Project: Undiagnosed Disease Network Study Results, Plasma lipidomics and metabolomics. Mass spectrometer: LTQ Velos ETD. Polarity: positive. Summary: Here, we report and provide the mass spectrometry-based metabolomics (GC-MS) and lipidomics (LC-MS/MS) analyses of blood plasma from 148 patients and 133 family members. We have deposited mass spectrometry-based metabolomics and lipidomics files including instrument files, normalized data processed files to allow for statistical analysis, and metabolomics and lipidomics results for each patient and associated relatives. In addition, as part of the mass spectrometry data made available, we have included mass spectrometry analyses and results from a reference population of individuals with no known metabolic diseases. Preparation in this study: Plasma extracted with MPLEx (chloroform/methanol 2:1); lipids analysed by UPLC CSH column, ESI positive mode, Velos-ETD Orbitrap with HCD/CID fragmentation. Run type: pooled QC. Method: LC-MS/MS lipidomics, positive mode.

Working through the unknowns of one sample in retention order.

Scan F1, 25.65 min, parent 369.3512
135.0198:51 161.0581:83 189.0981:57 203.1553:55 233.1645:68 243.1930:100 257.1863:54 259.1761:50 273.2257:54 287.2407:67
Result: The ion is C27H45+. A better scan would help confirm this. Much of the strong signal is not assigned to this ion.

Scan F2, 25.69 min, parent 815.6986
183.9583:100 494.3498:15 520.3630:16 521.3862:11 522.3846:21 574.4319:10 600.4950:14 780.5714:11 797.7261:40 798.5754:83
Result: Best ion formula, uncertain: C47H96N2O6P+. A better scan would help confirm this. Much of the strong signal is not assigned to this ion.

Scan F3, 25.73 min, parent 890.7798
95.0853:79[C7H11+] 109.1011:51[C8H13+] 121.1013:58[C9H13+] 315.1933:100 317.2093:45 545.4568:68[C35H61O4+] 569.4565:45 577.5190:83[C37H69O4+] 591.4991:97[C37H67O5+] 617.5150:68[C39H69O5+]
Result: The ion is C55H104NO7+. Estimated probability 0.92.

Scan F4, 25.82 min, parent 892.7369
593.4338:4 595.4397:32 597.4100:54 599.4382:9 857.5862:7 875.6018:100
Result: Best ion formula, uncertain: C57H98NO6+. Much of the strong signal is not assigned to this ion.

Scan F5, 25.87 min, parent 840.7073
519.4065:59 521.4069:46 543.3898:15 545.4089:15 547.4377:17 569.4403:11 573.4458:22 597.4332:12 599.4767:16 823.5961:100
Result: Best ion formula, uncertain: C53H94NO6+.

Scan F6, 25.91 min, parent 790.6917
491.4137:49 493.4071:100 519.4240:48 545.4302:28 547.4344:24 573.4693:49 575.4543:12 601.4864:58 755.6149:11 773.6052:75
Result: Best ion formula, uncertain: C49H92NO6+. Much of the strong signal is not assigned to this ion.

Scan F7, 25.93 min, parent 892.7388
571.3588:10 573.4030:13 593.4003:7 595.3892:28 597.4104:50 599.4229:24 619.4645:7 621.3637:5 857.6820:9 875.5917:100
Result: The ion is C57H98NO6+. A better scan would help confirm this.

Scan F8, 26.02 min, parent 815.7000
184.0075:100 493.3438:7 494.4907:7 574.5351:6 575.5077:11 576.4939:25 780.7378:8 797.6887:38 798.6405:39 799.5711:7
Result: Best ion formula, uncertain: C47H96N2O6P+.

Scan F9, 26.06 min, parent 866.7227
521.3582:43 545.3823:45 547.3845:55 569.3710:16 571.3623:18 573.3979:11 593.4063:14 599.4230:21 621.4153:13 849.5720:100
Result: Best ion formula, uncertain: C55H96NO6+. Much of the strong signal is not assigned to this ion.

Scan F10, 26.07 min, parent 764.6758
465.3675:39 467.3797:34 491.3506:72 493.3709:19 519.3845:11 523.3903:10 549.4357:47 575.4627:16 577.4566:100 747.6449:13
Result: The ion is C47H90NO6+. A better scan would help confirm this. Much of the strong signal is not assigned to this ion.

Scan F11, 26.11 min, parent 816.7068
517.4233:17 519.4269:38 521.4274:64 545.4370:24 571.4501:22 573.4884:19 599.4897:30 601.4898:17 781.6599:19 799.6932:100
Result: The ion is C51H94NO6+. Much of the strong signal is not assigned to this ion.

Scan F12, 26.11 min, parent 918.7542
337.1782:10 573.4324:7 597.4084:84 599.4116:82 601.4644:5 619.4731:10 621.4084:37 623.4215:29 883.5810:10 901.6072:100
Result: Best ion formula, uncertain: C59H100NO6+. Much of the strong signal is not assigned to this ion.

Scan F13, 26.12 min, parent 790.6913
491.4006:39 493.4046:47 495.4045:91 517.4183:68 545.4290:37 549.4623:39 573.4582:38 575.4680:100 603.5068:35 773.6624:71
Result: Best ion formula, uncertain: C49H92NO6+.

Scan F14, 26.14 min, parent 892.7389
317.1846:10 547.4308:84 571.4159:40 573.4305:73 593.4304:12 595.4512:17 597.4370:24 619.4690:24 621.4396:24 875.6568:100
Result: Best ion formula, uncertain: C57H98NO6+. Much of the strong signal is not assigned to this ion.

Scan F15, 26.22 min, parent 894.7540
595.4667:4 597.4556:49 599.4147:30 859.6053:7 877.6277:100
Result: Best ion formula, uncertain: C57H100NO6+. Much of the strong signal is not assigned to this ion.
